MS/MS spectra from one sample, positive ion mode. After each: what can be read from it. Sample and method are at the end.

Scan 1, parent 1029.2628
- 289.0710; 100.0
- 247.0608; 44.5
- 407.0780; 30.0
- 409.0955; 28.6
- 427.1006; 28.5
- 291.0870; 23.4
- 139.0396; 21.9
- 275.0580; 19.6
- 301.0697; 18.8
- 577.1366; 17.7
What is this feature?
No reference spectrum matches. Formula: undetermined. Low-mass fragments fit 139.0396 C7H7O3+. RT = 2.0 min

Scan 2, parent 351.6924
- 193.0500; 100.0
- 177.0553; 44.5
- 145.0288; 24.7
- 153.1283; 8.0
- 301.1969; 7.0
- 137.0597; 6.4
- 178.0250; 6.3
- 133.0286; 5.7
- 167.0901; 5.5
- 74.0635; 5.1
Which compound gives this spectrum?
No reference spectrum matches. Formula: undetermined. RT = 2.6 min

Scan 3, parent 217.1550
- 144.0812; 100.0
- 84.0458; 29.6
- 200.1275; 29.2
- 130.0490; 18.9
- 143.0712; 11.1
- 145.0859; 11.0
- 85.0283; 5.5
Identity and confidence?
Ion formula probably C10H21N2O3+. Another ion of the same compound would help confirm this. Some main peaks are unassigned, so the spectrum may be mixed. RT = 1.6 min

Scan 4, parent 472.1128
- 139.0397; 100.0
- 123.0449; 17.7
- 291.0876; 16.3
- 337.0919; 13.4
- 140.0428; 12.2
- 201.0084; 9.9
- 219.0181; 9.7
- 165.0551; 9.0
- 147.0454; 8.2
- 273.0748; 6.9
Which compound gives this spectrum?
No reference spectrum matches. Formula: undetermined. Low-mass fragments fit 139.0397 C7H7O3+, 123.0449 C7H7O2+. RT = 1.5 min

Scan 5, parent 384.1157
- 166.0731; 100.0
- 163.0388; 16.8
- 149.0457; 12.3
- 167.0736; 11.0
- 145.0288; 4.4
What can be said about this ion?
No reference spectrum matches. Formula: undetermined. RT = 1.2 min

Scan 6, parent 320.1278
- 130.0510; 100.0 [C5H8NO3+]
- 104.0542; 33.5 [C4H10NS+]
- 147.0762; 27.1 [C5H11N2O3+]
- 146.0638; 17.9 [C6H12NOS+]
- 84.0463; 17.4
- 86.0977; 6.3 [C5H12N+]
- 140.0166; 5.9 [C6H6NOS+]
- 159.0933; 5.8 [C10H11N2+]
- 101.0722; 5.7 [C4H9N2O+]
- 158.0262; 4.8
What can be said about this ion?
Likely N-acetyl-methionyl-glutamine, CSCCC(NC(C)=O)C(=O)NC(CCC(N)=O)C(=O)O or a close isomer (C12H21N3O5S, [M+H]+). Likely class: Carboxylic acids and derivatives. Estimated probability 0.70. RT = 0.7 min.
Structure candidates for C12H21N3O5S [M+H]+, most likely first: N-acetyl-methionyl-glutamine, CSCCC(NC(C)=O)C(=O)NC(CCC(N)=O)C(=O)O: 0.70; other: 0.30

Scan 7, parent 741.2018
- 139.0389; 100.0 [C7H7O3+]
- 289.0714; 96.1 [C15H13O6+]
- 163.0402; 76.3 [C9H7O3+]
- 271.0618; 66.3 [C15H11O5+]
- 409.0916; 62.4 [C22H17O8+]
- 287.0563; 59.7 [C15H11O6+]
- 127.0395; 53.2 [C6H7O3+]
- 275.0577; 53.0 [C14H11O6+]
- 247.0605; 48.4 [C13H11O5+]
- 135.0448; 43.5 [C8H7O2+]
What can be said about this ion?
C36H37O17+; most likely C36H36O17 as [M+H]+. No structure assigned. Likely class: Flavonoids. Estimated probability 0.97. RT = 1.2 min.
Structure candidates for C36H36O17 [M+H]+, most likely first: 7-O-Glucopyranosylcatechin-(4alpha->8)-catechin, OCC1OC(Oc2cc(O)c3c(c2)OC(c2ccc(O)c(O)c2)C(O)C3c2c(O)cc(O)c3c2OC(c2ccc(O)c(O)c2)C(O)C3)C(O)C(O)C1O: 0.06; OCC1OC(OC2C(c3ccc(O)c(O)c3)Oc3cc(O)cc(O)c3C2c2c(O)cc(O)c3c2OC(c2ccc(O)c(O)c2)C(O)C3)C(O)C(O)C1O: 0.05; other: 0.89

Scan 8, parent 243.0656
- 215.0718; 100.0 [C13H11O3+]
- 149.0239; 64.3 [C8H5O3+]
- 121.0290; 18.8 [C7H5O2+]
- 141.0712; 17.6 [C11H9+]
- 197.0609; 17.2 [C13H9O2+]
- 169.0645; 14.2
- 153.9954; 12.8
- 216.0764; 11.7
- 147.0454; 9.7 [C9H7O2+]
- 172.0073; 8.1
Identity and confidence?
C14H11O4+; most likely C14H10O4 as [M+H]+. No structure assigned. Estimated probability 0.82. RT = 3.2 min.
Structure candidates for C14H10O4 [M+H]+, most likely first: 6-hydroxy-3-(4-hydroxyphenyl)-3H-1-benzofuran-2-one, O=C1Oc2cc(O)ccc2C1c1ccc(O)cc1: 0.11; other: 0.89

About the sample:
Source given for the study: food metagenome
MS platform: maXis
Extract: ethanol-water
Material: food
Method: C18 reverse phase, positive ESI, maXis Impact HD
Data set: GFOP - Food - Plate1-26;28
